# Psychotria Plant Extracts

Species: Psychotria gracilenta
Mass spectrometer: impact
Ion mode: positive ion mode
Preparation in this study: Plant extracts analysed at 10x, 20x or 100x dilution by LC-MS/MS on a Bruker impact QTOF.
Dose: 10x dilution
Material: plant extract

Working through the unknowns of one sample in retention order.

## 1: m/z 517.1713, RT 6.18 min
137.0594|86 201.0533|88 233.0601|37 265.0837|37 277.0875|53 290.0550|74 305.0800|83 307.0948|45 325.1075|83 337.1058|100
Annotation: Composition C26H29O11+; not identified further.

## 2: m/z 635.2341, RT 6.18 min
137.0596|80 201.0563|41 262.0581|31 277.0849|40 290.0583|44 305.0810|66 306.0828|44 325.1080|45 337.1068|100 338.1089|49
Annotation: Composition C31H39O14+; not identified further.

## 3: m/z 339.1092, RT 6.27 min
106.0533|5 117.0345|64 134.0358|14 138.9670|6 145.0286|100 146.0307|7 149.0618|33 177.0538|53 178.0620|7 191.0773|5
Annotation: Best ion formula, uncertain: C16H19O8+. This scan alone may not settle the call.
Assigned peaks: 134.0358 C8H6O2+•; 145.0286 C9H5O2+; 177.0538 C10H9O3+

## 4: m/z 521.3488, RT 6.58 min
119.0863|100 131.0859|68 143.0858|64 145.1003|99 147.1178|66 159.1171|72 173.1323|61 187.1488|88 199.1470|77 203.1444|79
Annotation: Ion C30H49O7+, likely [M+H]+ of C30H48O7; structure open.
Assigned peaks: 119.0863 C9H11+; 131.0859 C10H11+; 143.0858 C11H11+; 145.1003 C11H13+; 147.1178 C11H15+; 159.1171 C12H15+; 173.1323 C13H17+; 187.1488 C14H19+

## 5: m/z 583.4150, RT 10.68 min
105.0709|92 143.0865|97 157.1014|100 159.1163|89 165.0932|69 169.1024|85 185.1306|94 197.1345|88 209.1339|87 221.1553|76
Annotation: Composition C40H55O3+; not identified further.

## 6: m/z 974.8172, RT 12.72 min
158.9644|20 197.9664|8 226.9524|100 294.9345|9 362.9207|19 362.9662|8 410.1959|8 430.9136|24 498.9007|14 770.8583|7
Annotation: Best ion formula, uncertain: C63H108NO6+. Much of the strong signal is not assigned to this ion.

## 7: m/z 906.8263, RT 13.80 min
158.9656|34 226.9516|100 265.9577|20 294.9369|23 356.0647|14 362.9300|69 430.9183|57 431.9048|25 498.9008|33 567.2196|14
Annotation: Reads as salt cluster ion (C13H13O26Na14+). This scan alone may not settle the call.
